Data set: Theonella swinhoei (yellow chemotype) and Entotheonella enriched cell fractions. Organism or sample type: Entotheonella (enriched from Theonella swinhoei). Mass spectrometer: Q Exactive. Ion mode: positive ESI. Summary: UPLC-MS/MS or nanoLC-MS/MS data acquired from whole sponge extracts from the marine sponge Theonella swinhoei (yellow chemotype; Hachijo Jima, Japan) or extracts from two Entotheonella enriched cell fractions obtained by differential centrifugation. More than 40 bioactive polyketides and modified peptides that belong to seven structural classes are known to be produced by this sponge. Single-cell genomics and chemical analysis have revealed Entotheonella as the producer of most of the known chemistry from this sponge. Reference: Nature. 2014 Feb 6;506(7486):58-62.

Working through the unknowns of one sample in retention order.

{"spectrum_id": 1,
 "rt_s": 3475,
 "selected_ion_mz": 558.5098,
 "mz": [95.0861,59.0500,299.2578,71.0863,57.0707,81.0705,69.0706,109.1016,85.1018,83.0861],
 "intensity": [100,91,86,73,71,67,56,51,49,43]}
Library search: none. No confident formula. Fragments with one fitting formula: 109.1016 C8H13+, 95.0861 C7H11+, 85.1018 C6H13+, 83.0861 C6H11+, 81.0705 C6H9+, 71.0863 C5H11+, 69.0706 C5H9+, 59.0500 C3H7O+.

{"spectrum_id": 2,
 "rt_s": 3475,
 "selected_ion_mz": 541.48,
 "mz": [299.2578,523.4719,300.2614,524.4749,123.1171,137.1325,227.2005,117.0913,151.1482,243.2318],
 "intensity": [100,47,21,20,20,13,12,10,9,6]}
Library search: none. No confident formula. Fragments with one fitting formula: 151.1482 C11H19+, 137.1325 C10H17+, 123.1171 C9H15+, 117.0913 C6H13O2+.

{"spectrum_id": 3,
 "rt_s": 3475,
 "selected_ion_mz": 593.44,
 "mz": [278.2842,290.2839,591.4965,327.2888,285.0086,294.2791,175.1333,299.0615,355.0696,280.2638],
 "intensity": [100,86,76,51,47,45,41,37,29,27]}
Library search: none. No confident formula.
